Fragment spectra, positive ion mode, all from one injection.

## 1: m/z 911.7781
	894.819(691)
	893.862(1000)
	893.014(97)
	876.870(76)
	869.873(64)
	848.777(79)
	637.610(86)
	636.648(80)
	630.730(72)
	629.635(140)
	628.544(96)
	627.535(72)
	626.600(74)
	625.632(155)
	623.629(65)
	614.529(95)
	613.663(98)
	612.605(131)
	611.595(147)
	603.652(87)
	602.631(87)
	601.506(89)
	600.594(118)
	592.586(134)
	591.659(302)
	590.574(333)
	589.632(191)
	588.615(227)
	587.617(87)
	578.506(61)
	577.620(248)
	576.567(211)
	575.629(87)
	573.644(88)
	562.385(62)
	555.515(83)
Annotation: Tentative composition C57H103N2O6+. This ion alone may not settle the call. Elutes at 26.8 min.

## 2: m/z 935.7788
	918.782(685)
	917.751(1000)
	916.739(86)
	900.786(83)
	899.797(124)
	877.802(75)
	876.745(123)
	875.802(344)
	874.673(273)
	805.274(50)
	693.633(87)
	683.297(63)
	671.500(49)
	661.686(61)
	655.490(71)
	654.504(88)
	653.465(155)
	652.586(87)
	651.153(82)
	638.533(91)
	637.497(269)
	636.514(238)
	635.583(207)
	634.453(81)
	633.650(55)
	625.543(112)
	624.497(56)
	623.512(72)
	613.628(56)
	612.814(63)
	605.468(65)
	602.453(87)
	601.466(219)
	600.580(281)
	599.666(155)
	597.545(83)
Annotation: Tentative composition C59H103N2O6+. This ion alone may not settle the call. Elutes at 26.3 min.

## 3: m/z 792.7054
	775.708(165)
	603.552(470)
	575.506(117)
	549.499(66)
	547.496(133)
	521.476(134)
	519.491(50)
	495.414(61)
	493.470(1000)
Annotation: Tentative composition C49H94NO6+. Elutes at 26.4 min.

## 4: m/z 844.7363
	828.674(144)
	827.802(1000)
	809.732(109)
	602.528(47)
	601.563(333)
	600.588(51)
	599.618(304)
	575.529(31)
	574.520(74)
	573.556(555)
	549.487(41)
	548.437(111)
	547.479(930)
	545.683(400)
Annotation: Composition C53H98NO6+; not identified further. Elutes at 26.5 min.

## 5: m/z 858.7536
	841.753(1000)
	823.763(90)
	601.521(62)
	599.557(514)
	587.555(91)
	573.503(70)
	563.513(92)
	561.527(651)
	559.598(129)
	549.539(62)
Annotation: Tentative composition C54H100NO6+. A better scan would help confirm this. Elutes at 26.9 min.

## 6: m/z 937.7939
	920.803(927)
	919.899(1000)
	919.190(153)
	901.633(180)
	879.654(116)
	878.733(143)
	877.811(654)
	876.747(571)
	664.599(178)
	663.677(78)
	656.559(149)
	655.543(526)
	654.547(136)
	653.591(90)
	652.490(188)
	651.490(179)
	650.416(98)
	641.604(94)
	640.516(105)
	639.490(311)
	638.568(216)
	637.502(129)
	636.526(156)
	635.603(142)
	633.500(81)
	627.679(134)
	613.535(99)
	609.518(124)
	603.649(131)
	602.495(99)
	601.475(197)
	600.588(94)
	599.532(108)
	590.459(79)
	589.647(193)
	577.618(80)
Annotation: Composition C59H105N2O6+; not identified further. This ion alone may not settle the call. Elutes at 26.7 min.

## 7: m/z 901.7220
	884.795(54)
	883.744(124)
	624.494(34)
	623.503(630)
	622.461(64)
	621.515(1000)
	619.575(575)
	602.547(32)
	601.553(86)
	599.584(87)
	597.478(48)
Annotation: Composition C57H98NaO6+; not identified further. A better scan would help confirm this. Elutes at 26.7 min.

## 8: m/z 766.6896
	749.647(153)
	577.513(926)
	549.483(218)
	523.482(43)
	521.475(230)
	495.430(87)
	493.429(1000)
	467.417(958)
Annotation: Composition C47H92NO6+; not identified further. A better scan would help confirm this. Elutes at 26.4 min.

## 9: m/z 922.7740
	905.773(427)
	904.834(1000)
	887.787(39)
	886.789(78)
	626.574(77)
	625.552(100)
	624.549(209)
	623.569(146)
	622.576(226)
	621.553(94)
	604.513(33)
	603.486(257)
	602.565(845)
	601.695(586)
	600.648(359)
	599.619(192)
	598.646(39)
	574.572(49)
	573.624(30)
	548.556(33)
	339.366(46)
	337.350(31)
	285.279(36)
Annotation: Tentative composition C59H102NO6+. The selected precursor is its M+2 isotope peak. Elutes at 26.6 min.

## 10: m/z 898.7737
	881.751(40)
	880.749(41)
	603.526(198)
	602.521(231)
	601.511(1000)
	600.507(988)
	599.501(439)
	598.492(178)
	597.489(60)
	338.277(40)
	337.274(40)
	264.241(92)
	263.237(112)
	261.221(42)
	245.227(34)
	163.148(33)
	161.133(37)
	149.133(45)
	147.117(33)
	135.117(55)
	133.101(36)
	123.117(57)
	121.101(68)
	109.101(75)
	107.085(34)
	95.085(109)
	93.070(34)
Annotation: Composition C57H102NO6+; not identified further. The selected precursor is its M+2 isotope peak. Elutes at 26.7 min.

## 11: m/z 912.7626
	895.638(707)
	877.666(114)
	613.415(67)
	609.520(32)
	603.495(1000) "C38H67O5+"
	601.472(288) "C37H63NO5+•"
	599.466(32)
	595.528(31)
	577.467(221) "C35H63NO5+•"
	575.526(31)
Annotation: Tentative composition C57H102NO7+. A better scan would help confirm this. Elutes at 26.4 min.

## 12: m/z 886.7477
	868.611(36)
	577.518(116) "C37H69O4+"
	575.503(1000) "C37H67O4+"
	313.274(83) "C19H37O3+"
	263.236(53) "C18H31O+"
	239.237(46) "C16H31O+"
	184.074(34)
	135.117(40) "C10H15+"
	123.117(41) "C9H15+"
	121.101(35)
	109.101(70) "C8H13+"
	95.085(77) "C7H11+"
Annotation: C55H100NO7+; most likely C55H96O7 as [M+NH4]+. No structure assigned. Elutes at 26.2 min.

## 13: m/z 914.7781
	603.534(1000) "C39H71O4+"
	601.522(33)
	339.289(88) "C21H39O3+"
	265.252(146) "C18H33O+"
	247.242(42) "C18H31+"
	135.117(68) "C10H15+"
	121.101(63) "C9H13+"
	109.101(57) "C8H13+"
	97.101(34)
	95.085(74) "C7H11+"
Annotation: Tentative composition C57H104NO7+. Elutes at 26.7 min.

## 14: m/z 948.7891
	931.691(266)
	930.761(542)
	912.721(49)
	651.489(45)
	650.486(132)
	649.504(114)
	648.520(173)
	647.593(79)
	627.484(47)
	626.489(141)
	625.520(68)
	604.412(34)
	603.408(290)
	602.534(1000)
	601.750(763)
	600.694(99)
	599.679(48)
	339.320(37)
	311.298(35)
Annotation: Composition C61H104NO6+; not identified further. The selected precursor is its M+2 isotope peak. Elutes at 26.8 min.

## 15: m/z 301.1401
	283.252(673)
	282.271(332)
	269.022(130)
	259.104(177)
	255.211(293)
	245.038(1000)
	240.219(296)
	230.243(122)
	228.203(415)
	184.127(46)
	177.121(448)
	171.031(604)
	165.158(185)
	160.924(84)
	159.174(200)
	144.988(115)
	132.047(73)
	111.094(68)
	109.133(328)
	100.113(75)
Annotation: Tentative composition C16H22NaO4+. A better scan would help confirm this. Elutes at 26.2 min.

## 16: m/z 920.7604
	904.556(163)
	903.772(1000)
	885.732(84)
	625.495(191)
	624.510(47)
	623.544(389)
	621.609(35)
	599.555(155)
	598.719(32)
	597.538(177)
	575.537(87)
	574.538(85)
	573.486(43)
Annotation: Tentative composition C59H100NO6+. The selected precursor is its M+2 isotope peak. Elutes at 26.4 min.

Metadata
Sample origin: Homo sapiens
Study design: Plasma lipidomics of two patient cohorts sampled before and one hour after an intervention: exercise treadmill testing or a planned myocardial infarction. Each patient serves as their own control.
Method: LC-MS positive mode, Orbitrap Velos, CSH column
Material: plasma
Extract: modified Folch chloroform/methanol
Data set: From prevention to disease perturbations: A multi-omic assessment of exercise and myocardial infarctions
